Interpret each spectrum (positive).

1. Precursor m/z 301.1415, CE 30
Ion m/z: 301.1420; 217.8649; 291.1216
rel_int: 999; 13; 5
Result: Ion formula probably C16H22NaO4+. This scan alone may not settle the call. RT 609 s.

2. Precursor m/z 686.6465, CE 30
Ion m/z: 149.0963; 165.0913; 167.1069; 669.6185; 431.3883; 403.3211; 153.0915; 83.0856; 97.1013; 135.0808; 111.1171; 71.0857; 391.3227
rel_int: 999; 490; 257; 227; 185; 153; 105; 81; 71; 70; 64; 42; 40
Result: [M+NH4]+ of C45H80O3; a weak lead is CCCCCCCCCCCCCCCC(=O)Oc1c(C)c(C)c2c(c1C)CCC(C)(CCCC(C)CCCC(C)CCCC(C)C)O2 or something close to it. Class: Prenol lipids. RT 611 s.
Chance of each structure for C45H80O3 [M+NH4]+: 68% CCCCCCCCCCCCCCCC(=O)Oc1c(C)c(C)c2c(c1C)CCC(C)(CCCC(C)CCCC(C)CCCC(C)C)O2 | 10% CCCCCCCCCCCCCCCCC1(C)CCc2c(C)c(OC(=O)CCCCCCCCCCCCCCC)c(C)c(C)c2O1 | 22% something else
Peak formulas, by exact mass: 669.6185 = C45H81O3+ (loss of NH3) | 431.3883 = C29H51O2+ | 403.3211 = C26H43O3+ | 167.1069 = C10H15O2+ | 165.0913 = C10H13O2+ | 153.0915 = C9H13O2+ | 149.0963 = C10H13O+ | 135.0808 = C9H11O+ | 111.1171 = C8H15+ | 97.1013 = C7H13+ | 83.0856 = C6H11+ | 71.0857 = C5H11+

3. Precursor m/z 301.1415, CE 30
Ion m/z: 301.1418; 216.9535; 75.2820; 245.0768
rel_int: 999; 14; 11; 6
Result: Composition C16H22NaO4+; not identified further. This scan alone may not settle the call. RT 614 s.

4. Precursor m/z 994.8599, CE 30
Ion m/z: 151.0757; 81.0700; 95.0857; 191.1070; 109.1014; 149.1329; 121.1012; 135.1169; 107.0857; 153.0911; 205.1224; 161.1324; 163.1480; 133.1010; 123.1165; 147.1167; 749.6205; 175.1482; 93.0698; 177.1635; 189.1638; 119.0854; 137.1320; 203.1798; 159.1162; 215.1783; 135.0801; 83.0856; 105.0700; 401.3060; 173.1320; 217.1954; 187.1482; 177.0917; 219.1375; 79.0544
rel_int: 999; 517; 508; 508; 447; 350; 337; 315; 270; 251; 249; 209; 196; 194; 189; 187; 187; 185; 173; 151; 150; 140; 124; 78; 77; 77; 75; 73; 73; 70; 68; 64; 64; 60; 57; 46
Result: Low-mass fragments fit 163.1480 C12H19+, 161.1324 C12H17+, 151.0757 C9H11O2+, 149.1329 C11H17+, 147.1167 C11H15+, 135.1169 C10H15+, 133.1010 C10H13+, 121.1012 C9H13+, 119.0854 C9H11+, 109.1014 C8H13+, 107.0857 C8H11+, 105.0700 C8H9+, 95.0857 C7H11+, 93.0698 C7H9+, 83.0856 C6H11+, 81.0700 C6H9+. No formula scored well. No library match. RT 615 s.

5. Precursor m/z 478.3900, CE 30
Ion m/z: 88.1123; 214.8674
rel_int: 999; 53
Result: Ion formula probably C29H52NO4+. RT 616 s.
Peak formulas, by exact mass: 88.1123 = C5H14N+

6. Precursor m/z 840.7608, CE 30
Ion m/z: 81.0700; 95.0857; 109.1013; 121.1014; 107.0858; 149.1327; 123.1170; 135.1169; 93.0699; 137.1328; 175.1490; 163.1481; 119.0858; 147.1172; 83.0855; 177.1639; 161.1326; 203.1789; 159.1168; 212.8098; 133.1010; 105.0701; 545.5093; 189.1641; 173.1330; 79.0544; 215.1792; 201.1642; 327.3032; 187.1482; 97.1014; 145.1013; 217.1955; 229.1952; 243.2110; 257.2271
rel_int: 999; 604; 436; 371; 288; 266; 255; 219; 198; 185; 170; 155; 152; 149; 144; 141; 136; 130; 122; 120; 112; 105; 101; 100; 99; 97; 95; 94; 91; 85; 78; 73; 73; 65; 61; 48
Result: Ion C58H98NO2+, likely [M+NH4]+ of C58H94O2; structure open. RT 618 s.
Peak formulas, by exact mass: 545.5093 = C40H65+ | 257.2271 = C19H29+ | 243.2110 = C18H27+ | 229.1952 = C17H25+ | 217.1955 = C16H25+ | 215.1792 = C16H23+ | 203.1789 = C15H23+ | 201.1642 = C15H21+ | 189.1641 = C14H21+ | 187.1482 = C14H19+ | 177.1639 = C13H21+ | 175.1490 = C13H19+ | 173.1330 = C13H17+ | 163.1481 = C12H19+ | 161.1326 = C12H17+ | 159.1168 = C12H15+ | 149.1327 = C11H17+ | 147.1172 = C11H15+ | 145.1013 = C11H13+ | 137.1328 = C10H17+ | 135.1169 = C10H15+ | 133.1010 = C10H13+ | 123.1170 = C9H15+ | 121.1014 = C9H13+ | 119.0858 = C9H11+ | 109.1013 = C8H13+ | 107.0858 = C8H11+ | 105.0701 = C8H9+ | 97.1014 = C7H13+ | 95.0857 = C7H11+ | 93.0699 = C7H9+ | 83.0855 = C6H11+ | 81.0700 = C6H9+ | 79.0544 = C6H7+

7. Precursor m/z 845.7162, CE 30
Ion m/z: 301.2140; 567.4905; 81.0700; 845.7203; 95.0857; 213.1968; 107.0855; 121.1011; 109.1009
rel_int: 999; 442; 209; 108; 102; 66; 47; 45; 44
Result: Ion formula probably C58H94NaO2+. This ion alone may not settle the call. RT 619 s.
Peak formulas, by exact mass: 845.7203 = C58H94NaO2+ precursor | 301.2140 = C18H30NaO2+ | 121.1011 = C9H13+ | 109.1009 = C8H13+ | 107.0855 = C8H11+ | 95.0857 = C7H11+ | 81.0700 = C6H9+

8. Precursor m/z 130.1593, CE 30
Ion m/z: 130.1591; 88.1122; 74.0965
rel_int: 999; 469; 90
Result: Composition C8H20N+; not identified further. Class: Organonitrogen compounds. RT 619 s.
Peak formulas, by exact mass: 130.1591 = C8H20N+ precursor | 88.1122 = C5H14N+ (loss of C3H6) | 74.0965 = C4H12N+ (loss of C4H8)

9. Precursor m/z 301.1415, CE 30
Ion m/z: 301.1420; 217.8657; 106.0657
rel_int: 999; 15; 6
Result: Composition C16H22NaO4+; not identified further. This scan alone may not settle the call. RT 620 s.

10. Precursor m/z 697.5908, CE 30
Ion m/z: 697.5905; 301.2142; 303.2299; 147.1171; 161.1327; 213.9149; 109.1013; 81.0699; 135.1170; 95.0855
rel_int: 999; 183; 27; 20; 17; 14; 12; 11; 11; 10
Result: Ion C47H78NaO2+, likely [M+Na]+ of C47H78O2; structure open. Class: Steroids and steroid derivatives. RT 620 s.
Chance of each structure for C47H78O2 [M+Na]+: 30% CCCCCC=CCC=CCC=CCCCCC(=O)OC1CCC2(C)C(=CCC3C2CCC2(C)C(C(C)CCC(CC)C(C)C)CCC32)C1 | 70% something else
Peak formulas, by exact mass: 697.5905 = C47H78NaO2+ precursor | 303.2299 = C18H32NaO2+ | 301.2142 = C18H30NaO2+ | 161.1327 = C12H17+ | 147.1171 = C11H15+ | 135.1170 = C10H15+ | 109.1013 = C8H13+ | 95.0855 = C7H11+ | 81.0699 = C6H9+

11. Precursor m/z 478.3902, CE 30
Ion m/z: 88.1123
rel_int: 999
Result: Ion formula probably C29H52NO4+. Class: Steroids and steroid derivatives. RT 621 s.
Peak formulas, by exact mass: 88.1123 = C5H14N+

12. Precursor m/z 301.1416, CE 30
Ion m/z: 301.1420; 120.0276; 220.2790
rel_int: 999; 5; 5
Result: Composition C16H22NaO4+; not identified further. This scan alone may not settle the call. RT 622 s.

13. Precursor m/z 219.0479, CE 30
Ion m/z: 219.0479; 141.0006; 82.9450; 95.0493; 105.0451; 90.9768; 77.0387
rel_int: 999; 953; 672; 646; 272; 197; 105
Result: [M+H]+ of C12H10O2S; probably Diphenylsulfone, O=S(=O)(c1ccccc1)c1ccccc1 or a near isomer. Class: Benzene and substituted derivatives. RT 624 s.
Chance of each structure for C12H10O2S [M+H]+: 45% Diphenylsulfone, O=S(=O)(c1ccccc1)c1ccccc1 | 55% something else
Peak formulas, by exact mass: 219.0479 = C12H11O2S+ precursor | 141.0006 = C6H5O2S+ (loss of C6H6) | 95.0493 = C6H7O+ (loss of C6H4OS) | 77.0387 = C6H5+ (loss of C6H6O2S)

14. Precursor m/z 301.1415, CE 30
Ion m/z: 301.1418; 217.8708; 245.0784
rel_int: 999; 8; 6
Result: Composition C16H22NaO4+; not identified further. RT 625 s.

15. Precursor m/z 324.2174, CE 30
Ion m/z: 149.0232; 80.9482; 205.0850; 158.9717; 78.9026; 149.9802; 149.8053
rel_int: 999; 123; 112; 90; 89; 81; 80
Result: Ion C18H30NO4+, likely [M+NH4]+ of C18H26O4; structure open. Class: Benzene and substituted derivatives. This scan alone may not settle the call. RT 626 s.
Chance of each structure for C18H26O4 [M+NH4]+: 10% 1-O-butyl 2-O-hexyl benzene-1,2-dicarboxylate, CCCCCCOC(=O)c1ccccc1C(=O)OCCCC | 90% something else
Peak formulas, by exact mass: 149.0232 = C8H5O3+ (loss of C10H25NO)

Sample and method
Organism: Arabidopsis thaliana
Instrument: Thermo Q Exactive HF hybrid Orbitrap
Sample: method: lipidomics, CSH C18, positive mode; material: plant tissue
Data set: Arabidopsis Nit1 knockout metabolomics
